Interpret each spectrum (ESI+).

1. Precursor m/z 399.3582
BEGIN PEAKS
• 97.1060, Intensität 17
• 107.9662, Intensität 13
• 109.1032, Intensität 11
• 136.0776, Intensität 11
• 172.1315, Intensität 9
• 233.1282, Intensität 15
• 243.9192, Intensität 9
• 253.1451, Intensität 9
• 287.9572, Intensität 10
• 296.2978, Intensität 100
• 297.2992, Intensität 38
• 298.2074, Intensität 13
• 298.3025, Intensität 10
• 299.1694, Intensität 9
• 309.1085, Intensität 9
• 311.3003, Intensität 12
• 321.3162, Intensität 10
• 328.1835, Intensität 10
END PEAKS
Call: C23H47N2O3+; most likely C23H46N2O3 as [M+H]+. No structure assigned. Some main peaks are unassigned, so the spectrum may be mixed. RT = 6.7 min

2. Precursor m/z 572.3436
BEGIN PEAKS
• 116.0710, Intensität 17 <C5H10NO2+>
• 120.0801, Intensität 15 <C8H10N+>
• 126.0546, Intensität 12 <C6H8NO2+>
• 169.1334, Intensität 27 <C9H17N2O+>
• 187.1061, Intensität 23 <C8H15N2O3+>
• 197.1265, Intensität 40
• 198.1327, Intensität 17
• 215.1351, Intensität 13
• 217.1345, Intensität 45 <C13H17N2O+>
• 219.1499, Intensität 12 <C13H19N2O+>
• 245.1274, Intensität 32 <C14H17N2O2+>
• 246.1295, Intensität 12
• 360.1919, Intensität 21 <C19H26N3O4+>
• 376.2221, Intensität 54 <C20H30N3O4+ loss of C10H16N2O2>
• 461.2737, Intensität 18 <C24H37N4O5+ loss of C6H9NO>
• 473.2743, Intensität 100 <C25H37N4O5+ loss of C5H9NO>
• 474.2754, Intensität 19
• 475.2779, Intensität 14
END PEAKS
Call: Tentative composition C30H46N5O6+. (p = 0.65). RT = 4.3 min.
Structure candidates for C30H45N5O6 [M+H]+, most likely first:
CC(C)CC(NC(=O)C(Cc1ccccc1)NC(=O)C1CCCN1C(=O)C1CCCN1C(=O)C(N)C(C)C)C(=O)O: 17%
not listed: 83%

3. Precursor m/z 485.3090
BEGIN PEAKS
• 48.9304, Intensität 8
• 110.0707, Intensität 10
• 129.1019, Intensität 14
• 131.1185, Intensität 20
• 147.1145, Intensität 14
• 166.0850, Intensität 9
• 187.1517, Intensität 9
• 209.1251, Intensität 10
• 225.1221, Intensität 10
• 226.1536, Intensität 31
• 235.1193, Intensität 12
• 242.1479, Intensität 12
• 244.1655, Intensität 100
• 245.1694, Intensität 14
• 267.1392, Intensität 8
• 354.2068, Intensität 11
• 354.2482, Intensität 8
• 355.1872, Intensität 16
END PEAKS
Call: Low-mass fragments fit 131.1185 C6H15N2O+. RT = 0.7 min

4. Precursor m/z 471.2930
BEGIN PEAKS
• 84.0414, Intensität 15
• 86.0968, Intensität 9 <C5H12N+>
• 110.0737, Intensität 9
• 129.1006, Intensität 30
• 147.0766, Intensität 29 <C5H11N2O3+>
• 195.0756, Intensität 15 <C9H11N2O3+>
• 195.1113, Intensität 10 <C10H15N2O2+>
• 200.1780, Intensität 12
• 209.1443, Intensität 10
• 226.1528, Intensität 15
• 227.1007, Intensität 9
• 235.1268, Intensität 10
• 239.1420, Intensität 15 <C17H19O+>
• 244.1294, Intensität 100 <C10H18N3O4+>
• 245.1333, Intensität 26
• 256.0820, Intensität 9
• 268.0624, Intensität 9
• 294.1494, Intensität 9
END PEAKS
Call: Tentative composition C21H39N6O6+. (p = 0.57). RT = 0.6 min

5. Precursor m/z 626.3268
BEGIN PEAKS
• 116.0686, Intensität 16
• 153.1181, Intensität 11
• 183.1494, Intensität 54 <C10H19N2O+>
• 188.0526, Intensität 19
• 206.0608, Intensität 14
• 211.1418, Intensität 39
• 245.1116, Intensität 11 <C10H17N2O5+>
• 252.1579, Intensität 11
• 273.1337, Intensität 55
• 274.1330, Intensität 16
• 301.1294, Intensität 100
• 301.1649, Intensität 11
• 302.1311, Intensität 21
• 326.2100, Intensität 14
• 327.2153, Intensität 13
• 398.1809, Intensität 21 <C20H24N5O4+>
• 444.2464, Intensität 11
• 623.0229, Intensität 11
END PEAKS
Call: C31H44N7O7+; most likely C31H43N7O7 as [M+H]+. No structure assigned. (p = 0.78). RT = 4.9 min

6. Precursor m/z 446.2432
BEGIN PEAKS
• 86.0952, Intensität 12 <C5H12N+>
• 99.0528, Intensität 14
• 104.0528, Intensität 11 <C4H10NS+>
• 129.1025, Intensität 11 <C6H13N2O+>
• 130.0692, Intensität 16 <C6H12NS+>
• 130.0861, Intensität 39 <C6H12NO2+>
• 147.1121, Intensität 39 <C6H15N2O2+>
• 167.0789, Intensität 11
• 175.0884, Intensität 14 <C7H15N2OS+>
• 201.0883, Intensität 12
• 226.1519, Intensität 37 <C6H20N5O4+>
• 235.1213, Intensität 17
• 244.1653, Intensität 100 <C11H22N3O3+>
• 245.1706, Intensität 20
• 315.2007, Intensität 14 <C14H27N4O4+ loss of C5H9NOS>
• 316.2026, Intensität 12
• 317.1162, Intensität 15 <C13H21N2O5S+ loss of C6H15N3>
• 446.2474, Intensität 17
END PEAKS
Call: C19H36N5O5S+; most likely C19H35N5O5S as [M+H]+. No structure assigned. Class: Polypeptides. A better scan would help confirm this. (p = 0.91). RT = 0.5 min.
Structure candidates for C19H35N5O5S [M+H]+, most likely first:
CSCCC(N)C(=O)NC(C)C(=O)N1CCCC1C(=O)NC(CCCCN)C(=O)O (in silico): 19%
not listed: 81%

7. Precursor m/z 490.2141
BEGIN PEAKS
• 129.0650, Intensität 10 <C5H9N2O2+>
• 141.1007, Intensität 5
• 145.0593, Intensität 7 <C5H9N2O3+>
• 145.0962, Intensität 15 <C6H13N2O2+>
• 169.0953, Intensität 8
• 171.0757, Intensität 29 <C7H11N2O3+>
• 187.1441, Intensität 5 <C9H19N2O2+>
• 189.0857, Intensität 32 <C7H13N2O4+>
• 190.0913, Intensität 7
• 199.0669, Intensität 6
• 203.1019, Intensität 100 <C8H15N2O4+>
• 204.1061, Intensität 22
• 217.0810, Intensität 57 <C8H13N2O5+>
• 218.0821, Intensität 7
• 242.1078, Intensität 5 <C5H16N5O6+>
• 274.1411, Intensität 10
• 288.1168, Intensität 10 <C11H18N3O6+>
• 289.1241, Intensität 7 <C8H21N2O9+>
END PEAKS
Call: Tentative composition C19H32N5O10+. (p = 0.69). RT = 0.8 min

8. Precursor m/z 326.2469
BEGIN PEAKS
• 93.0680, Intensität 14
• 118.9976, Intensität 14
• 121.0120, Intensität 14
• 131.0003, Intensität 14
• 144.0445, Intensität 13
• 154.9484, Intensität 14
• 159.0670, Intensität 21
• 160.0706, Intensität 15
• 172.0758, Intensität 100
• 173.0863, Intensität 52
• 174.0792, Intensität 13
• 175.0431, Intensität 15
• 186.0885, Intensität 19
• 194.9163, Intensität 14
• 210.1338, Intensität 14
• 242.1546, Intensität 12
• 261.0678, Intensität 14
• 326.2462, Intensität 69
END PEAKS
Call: C22H32NO+; most likely C22H31NO as [M+H]+. No structure assigned. Some main peaks are unassigned, so the spectrum may be mixed. RT = 7.3 min

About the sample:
Sample origin: Pseudomonas aeruginosa
Mass spectrometer: maXis
Preparation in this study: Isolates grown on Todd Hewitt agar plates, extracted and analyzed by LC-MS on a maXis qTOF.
This injection: material: clinical isolate from cystic fibrosis patient; medium: Todd Hewitt agar
Study: CF Strains Todd Hewitt Agar
Keywords: Cystic fibrosis, bacterial isolates
